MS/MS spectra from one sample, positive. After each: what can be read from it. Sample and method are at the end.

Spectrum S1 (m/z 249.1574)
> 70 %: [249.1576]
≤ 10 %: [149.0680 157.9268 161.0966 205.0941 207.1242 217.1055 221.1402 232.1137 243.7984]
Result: Composition C12H22N2NaO2+; not identified further. A better scan would help confirm this. RT 229 s.

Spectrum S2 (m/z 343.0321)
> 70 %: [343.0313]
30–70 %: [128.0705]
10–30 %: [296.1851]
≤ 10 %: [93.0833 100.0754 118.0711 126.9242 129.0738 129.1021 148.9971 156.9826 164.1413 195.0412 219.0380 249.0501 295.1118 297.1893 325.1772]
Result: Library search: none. No formula scored well. By mass alone: 128.0705 C6H10NO2+, 100.0754 C5H10NO+. RT 238 s.

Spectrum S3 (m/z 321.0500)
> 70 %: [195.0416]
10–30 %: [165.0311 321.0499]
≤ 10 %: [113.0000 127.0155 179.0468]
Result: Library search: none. Ranked ion formulas (unconfirmed): C8H19O9P2+, score 0.87. Top candidate: [M+H]+ of C8H18O9P2. Under C8H19O9P2+: fragment formulas: 195.0416 C6H12O5P+, 165.0311 C5H10O4P+, 127.0155 C2H8O4P+. RT 240 s.

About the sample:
Source: Homo sapiens
Acquired on: LTQ Orbitrap Velos
Treatment: mock infection
Material: cultured lung cells, lipid extract
Time: 36 h
Strain: Calu-3
Extract: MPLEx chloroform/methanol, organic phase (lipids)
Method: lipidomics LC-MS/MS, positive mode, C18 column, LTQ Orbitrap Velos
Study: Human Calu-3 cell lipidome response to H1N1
Keywords: omics, lipidomics, H7N9
